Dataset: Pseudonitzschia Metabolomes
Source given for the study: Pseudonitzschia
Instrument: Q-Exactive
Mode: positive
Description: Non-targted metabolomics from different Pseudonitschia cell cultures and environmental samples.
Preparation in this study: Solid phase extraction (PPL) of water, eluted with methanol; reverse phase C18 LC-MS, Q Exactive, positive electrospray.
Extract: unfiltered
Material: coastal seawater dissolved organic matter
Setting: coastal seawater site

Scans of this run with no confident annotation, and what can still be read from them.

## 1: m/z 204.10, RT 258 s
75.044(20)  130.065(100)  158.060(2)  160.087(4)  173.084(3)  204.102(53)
Small ions: 130.065 C9H8N+, 75.044 C3H7O2+. No confident formula. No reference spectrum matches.

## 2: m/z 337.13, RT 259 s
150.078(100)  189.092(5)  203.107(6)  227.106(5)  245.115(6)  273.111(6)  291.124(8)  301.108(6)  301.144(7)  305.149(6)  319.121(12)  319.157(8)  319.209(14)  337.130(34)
Reads as calcium adduct ion (CaC14H26O5Na+).

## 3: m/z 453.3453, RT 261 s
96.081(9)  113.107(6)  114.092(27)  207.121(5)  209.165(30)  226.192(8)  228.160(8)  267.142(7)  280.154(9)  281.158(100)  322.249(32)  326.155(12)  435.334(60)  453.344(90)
Small ions: 114.092 C6H12NO+, 113.107 C6H13N2+, 96.081 C6H10N+. No confident formula. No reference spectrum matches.

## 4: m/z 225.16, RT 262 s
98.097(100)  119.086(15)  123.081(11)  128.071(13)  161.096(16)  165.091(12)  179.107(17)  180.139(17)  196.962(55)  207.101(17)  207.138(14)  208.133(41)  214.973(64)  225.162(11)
Small ions: 128.071 C6H10NO2+, 123.081 C8H11O+, 119.086 C9H11+, 98.097 C6H12N+. No confident formula. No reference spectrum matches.

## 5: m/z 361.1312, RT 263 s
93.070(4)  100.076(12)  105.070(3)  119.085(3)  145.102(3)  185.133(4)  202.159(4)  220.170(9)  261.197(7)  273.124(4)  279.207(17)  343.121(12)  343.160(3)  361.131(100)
Small ions: 145.102 C11H13+, 119.085 C9H11+, 105.070 C8H9+, 100.076 C5H10NO+, 93.070 C7H9+. No confident formula. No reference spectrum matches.

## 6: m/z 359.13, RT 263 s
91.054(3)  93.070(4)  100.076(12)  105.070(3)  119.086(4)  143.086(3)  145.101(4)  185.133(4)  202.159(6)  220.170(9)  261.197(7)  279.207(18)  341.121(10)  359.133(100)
Small ions: 145.101 C11H13+, 143.086 C11H11+, 119.086 C9H11+, 105.070 C8H9+, 100.076 C5H10NO+, 93.070 C7H9+, 91.054 C7H7+. No confident formula. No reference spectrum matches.

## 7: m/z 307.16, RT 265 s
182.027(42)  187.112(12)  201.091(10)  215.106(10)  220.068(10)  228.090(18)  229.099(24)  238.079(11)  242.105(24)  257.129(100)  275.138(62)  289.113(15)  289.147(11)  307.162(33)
Reads as calcium adduct ion (CaC11H29N3O2S+).

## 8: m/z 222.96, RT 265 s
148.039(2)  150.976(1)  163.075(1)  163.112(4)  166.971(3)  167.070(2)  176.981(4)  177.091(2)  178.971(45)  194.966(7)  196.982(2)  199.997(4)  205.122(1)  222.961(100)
Likely inorganic or metal-containing ion.

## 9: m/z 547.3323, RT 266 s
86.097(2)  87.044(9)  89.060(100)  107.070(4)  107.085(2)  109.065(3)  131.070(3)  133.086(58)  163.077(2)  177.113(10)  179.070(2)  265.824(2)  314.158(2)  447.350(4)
Small ions: 133.086 C6H13O3+, 89.060 C4H9O2+, 87.044 C4H7O2+. No confident formula. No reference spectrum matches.

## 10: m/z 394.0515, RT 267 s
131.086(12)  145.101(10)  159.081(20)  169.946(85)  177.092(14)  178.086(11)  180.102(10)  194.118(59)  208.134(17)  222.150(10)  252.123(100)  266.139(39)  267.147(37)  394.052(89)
Small ions: 145.101 C11H13+, 131.086 C10H11+. No confident formula. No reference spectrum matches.

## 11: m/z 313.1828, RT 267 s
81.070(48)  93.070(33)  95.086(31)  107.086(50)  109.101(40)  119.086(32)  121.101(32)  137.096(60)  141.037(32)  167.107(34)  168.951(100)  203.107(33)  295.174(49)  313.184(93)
Small ions: 137.096 C9H13O+, 121.101 C9H13+, 119.086 C9H11+, 109.101 C8H13+, 107.086 C8H11+, 95.086 C7H11+, 93.070 C7H9+, 81.070 C6H9+. No confident formula. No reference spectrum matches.

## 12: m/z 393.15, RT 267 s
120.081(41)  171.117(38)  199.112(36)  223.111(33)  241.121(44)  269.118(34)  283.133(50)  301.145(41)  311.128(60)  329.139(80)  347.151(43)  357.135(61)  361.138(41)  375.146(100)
Small ions: 171.117 C13H15+, 120.081 C8H10N+. No confident formula. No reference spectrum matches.

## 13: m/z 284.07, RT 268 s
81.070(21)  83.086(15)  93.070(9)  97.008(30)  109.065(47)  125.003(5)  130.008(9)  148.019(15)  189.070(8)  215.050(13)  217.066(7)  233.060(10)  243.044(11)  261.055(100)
Small ions: 109.065 C7H9O+, 93.070 C7H9+, 83.086 C6H11+, 81.070 C6H9+. No confident formula. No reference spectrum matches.

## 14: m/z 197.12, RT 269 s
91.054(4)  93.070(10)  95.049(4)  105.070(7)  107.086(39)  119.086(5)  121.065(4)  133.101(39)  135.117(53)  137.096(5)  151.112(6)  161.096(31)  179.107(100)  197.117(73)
No confident formula. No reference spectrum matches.

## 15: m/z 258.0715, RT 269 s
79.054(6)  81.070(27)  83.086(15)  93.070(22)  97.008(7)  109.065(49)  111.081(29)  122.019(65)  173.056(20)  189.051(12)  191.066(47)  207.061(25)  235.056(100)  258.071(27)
Small ions: 173.056 C6H9N2O4+, 79.054 C6H7+. No confident formula. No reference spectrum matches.
